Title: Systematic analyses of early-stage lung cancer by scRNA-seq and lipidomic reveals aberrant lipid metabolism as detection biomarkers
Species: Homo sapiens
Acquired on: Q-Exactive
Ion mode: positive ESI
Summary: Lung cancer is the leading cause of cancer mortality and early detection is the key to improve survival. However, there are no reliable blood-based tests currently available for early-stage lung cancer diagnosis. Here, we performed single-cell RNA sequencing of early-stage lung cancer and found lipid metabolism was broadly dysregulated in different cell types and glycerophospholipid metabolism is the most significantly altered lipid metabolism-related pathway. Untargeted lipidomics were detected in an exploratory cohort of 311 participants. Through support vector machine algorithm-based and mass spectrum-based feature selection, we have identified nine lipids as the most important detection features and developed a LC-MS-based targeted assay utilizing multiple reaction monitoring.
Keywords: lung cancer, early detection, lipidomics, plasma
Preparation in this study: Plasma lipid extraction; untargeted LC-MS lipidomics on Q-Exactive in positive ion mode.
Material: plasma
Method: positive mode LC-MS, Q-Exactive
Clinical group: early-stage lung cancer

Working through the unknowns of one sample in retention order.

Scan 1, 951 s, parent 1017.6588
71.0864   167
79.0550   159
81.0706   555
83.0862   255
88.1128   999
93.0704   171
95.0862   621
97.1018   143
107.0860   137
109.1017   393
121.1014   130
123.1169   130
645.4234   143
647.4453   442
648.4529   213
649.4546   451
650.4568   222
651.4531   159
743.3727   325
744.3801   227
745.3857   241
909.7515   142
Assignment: By mass alone: 109.1017 C8H13+, 107.0860 C8H11+, 97.1018 C7H13+, 95.0862 C7H11+, 93.0704 C7H9+, 88.1128 C5H14N+, 83.0862 C6H11+, 81.0706 C6H9+, 79.0550 C6H7+, 71.0864 C5H11+. Formula: undetermined. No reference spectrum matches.

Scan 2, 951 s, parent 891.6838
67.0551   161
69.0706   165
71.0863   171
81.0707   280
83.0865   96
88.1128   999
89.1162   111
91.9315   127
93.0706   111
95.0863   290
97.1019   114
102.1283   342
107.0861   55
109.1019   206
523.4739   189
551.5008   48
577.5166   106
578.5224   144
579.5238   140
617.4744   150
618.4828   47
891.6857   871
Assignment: Composition C55H96KO6+; not identified further. Another ion of the same compound would help confirm this. Estimated probability 0.97.
Peak assignments: 891.6857: precursor | 617.4744: C40H66KO2+ | 577.5166: C39H70K+ | 551.5008: C37H68K+ | 523.4739: C33H63O4+ | 109.1019: C8H13+ | 107.0861: C8H11+ | 97.1019: C7H13+ | 95.0863: C7H11+ | 93.0706: C7H9+ | 83.0865: C6H11+ | 81.0707: C6H9+ | 71.0863: C5H11+ | 69.0706: C5H9+ | 67.0551: C5H7+

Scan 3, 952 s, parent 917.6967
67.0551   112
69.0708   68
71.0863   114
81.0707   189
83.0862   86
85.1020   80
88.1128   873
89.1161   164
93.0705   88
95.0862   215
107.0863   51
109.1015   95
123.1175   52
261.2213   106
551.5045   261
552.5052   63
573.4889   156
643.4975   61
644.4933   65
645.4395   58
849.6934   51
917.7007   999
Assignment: Best ion formula, uncertain: C57H98KO6+. Another ion of the same compound would help confirm this. Estimated probability 0.62.
Peak assignments: 917.7007: precursor | 643.4975: C40H67O6+ | 573.4889: C37H65O4+ | 551.5045: C35H67O4+ | 261.2213: C18H29O+ | 123.1175: C9H15+ | 109.1015: C8H13+ | 107.0863: C8H11+ | 95.0862: C7H11+ | 93.0705: C7H9+ | 85.1020: C6H13+ | 83.0862: C6H11+ | 81.0707: C6H9+ | 71.0863: C5H11+ | 69.0708: C5H9+ | 67.0551: C5H7+
